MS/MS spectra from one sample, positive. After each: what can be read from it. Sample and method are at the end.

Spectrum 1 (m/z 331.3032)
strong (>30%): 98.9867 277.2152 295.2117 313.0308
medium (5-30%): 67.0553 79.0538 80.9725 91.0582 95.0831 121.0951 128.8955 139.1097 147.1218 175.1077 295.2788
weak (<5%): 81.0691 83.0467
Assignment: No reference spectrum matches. No confident formula. Small ions: 79.0538 C6H7+, 67.0553 C5H7+. RT 24.6 min.

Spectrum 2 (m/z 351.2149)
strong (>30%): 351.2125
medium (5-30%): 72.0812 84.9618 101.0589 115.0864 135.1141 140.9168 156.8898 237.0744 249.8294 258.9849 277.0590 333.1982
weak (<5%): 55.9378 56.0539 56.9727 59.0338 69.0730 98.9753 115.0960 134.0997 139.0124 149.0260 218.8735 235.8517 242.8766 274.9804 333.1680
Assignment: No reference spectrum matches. No confident formula. Small ions: 115.0864 C5H11N2O+, 72.0812 C4H10N+. RT 24.7 min.

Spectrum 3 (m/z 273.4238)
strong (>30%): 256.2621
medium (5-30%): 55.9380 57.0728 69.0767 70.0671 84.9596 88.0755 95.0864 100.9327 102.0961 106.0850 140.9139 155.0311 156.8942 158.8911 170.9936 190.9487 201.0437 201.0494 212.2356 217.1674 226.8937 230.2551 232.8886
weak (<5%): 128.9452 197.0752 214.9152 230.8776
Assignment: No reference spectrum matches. No confident formula. RT 24.8 min.

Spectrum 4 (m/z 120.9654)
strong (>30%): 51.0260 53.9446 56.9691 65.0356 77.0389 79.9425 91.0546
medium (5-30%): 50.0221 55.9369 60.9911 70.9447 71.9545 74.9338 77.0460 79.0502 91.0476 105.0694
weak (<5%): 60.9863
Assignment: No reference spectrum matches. No confident formula. RT 24.8 min.

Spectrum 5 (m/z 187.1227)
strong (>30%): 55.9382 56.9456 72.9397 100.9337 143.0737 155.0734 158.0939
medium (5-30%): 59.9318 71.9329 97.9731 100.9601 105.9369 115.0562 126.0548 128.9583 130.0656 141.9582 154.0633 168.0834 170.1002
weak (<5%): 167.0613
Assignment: C12H15N2+; most likely C12H14N2 as [M+H]+. No structure assigned. Much of the strong signal is not assigned to this ion. RT 24.9 min.

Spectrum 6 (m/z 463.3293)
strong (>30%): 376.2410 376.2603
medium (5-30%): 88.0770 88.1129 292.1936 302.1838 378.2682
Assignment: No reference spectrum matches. No confident formula. Small ions: 88.1129 C5H14N+, 88.0770 C4H10NO+. RT 25.1 min.

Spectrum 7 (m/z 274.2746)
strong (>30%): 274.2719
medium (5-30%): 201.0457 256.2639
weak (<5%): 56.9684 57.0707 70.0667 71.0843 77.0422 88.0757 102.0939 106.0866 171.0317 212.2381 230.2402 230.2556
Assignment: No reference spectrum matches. No confident formula. Neutral losses: H2O to 256.2639. Small ions: 106.0866 C4H12NO2+, 88.0757 C4H10NO+, 57.0707 C4H9+. RT 25.2 min.

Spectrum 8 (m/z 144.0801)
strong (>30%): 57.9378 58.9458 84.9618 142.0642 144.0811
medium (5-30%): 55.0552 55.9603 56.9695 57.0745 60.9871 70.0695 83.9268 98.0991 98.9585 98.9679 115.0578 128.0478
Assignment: Tentative composition C10H10N+. This spectrum alone may not be enough to confirm it. Much of the strong signal is not assigned to this ion. RT 25.3 min.

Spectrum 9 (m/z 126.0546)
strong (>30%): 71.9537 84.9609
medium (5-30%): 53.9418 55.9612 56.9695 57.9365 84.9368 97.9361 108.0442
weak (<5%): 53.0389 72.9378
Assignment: The ion is C6H8NO2+. Much of the strong signal is not assigned to this ion. RT 25.4 min.

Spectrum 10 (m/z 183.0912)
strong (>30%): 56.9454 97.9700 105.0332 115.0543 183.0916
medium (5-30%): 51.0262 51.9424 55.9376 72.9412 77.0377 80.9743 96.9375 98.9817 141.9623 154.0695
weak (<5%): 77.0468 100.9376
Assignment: Tentative composition C12H11N2+. This spectrum alone may not be enough to confirm it. Much of the strong signal is not assigned to this ion. RT 25.4 min.

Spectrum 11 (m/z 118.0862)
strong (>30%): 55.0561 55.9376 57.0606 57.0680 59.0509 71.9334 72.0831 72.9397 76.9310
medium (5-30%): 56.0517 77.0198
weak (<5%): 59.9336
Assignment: The ion is C5H12NO2+. Much of the strong signal is not assigned to this ion. RT 25.4 min.

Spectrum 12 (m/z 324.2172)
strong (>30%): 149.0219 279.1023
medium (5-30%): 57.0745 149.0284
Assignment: Tentative composition C18H30NO4+. This spectrum alone may not be enough to confirm it. RT 25.4 min.

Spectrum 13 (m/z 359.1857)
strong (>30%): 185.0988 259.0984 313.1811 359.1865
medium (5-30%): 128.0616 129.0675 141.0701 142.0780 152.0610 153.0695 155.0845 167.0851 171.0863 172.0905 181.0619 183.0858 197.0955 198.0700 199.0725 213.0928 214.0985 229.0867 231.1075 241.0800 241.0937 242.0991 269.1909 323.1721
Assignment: C21H27O5+; most likely C21H26O5 as [M+H]+. No structure assigned. RT 25.4 min.

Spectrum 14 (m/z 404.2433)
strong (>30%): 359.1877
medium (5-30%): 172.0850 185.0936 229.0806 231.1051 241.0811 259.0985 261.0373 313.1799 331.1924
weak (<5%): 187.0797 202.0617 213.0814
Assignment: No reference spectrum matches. No confident formula. Neutral losses: C2H7N to 359.1877, C3H9NO2 to 313.1799. RT 25.4 min.

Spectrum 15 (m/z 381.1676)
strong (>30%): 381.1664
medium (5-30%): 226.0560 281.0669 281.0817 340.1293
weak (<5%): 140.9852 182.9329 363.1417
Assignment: The ion is C21H26NaO5+. This ion alone may not settle the call. RT 25.4 min.

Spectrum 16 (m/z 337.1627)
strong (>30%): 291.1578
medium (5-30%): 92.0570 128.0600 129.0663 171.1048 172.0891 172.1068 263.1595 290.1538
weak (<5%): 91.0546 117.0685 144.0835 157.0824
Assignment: The ion is C21H22NO3+. What was isolated is the M+1 isotope of that ion. RT 25.5 min.

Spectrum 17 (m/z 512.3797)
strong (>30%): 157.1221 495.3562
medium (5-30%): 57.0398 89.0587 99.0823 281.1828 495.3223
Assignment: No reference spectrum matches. Ranked ion formulas (unconfirmed): C25H54NO9+, score 0.63. The first would be C25H50O9 as [M+NH4]+. Neutral losses: NH3 to 495.3562. Small ions: 89.0587 C4H9O2+. RT 25.6 min.

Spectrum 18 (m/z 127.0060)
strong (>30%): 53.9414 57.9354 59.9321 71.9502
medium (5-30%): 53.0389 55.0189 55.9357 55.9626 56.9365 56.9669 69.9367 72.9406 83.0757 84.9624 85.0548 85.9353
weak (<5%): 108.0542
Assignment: Likely inorganic or metal-containing ion. RT 25.7 min.

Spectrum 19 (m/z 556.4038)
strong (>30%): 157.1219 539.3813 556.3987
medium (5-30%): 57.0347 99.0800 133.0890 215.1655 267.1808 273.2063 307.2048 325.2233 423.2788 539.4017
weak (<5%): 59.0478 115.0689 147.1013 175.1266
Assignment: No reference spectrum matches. No confident formula. Neutral losses: NH3 to 539.3813. Small ions: 57.0347 C3H5O+. RT 25.8 min.

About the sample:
Source given for the study: vinegar
Mass spectrometer: Agilent 5977B,  TripleTOF5600
Run details: material: commercial vinegar
Data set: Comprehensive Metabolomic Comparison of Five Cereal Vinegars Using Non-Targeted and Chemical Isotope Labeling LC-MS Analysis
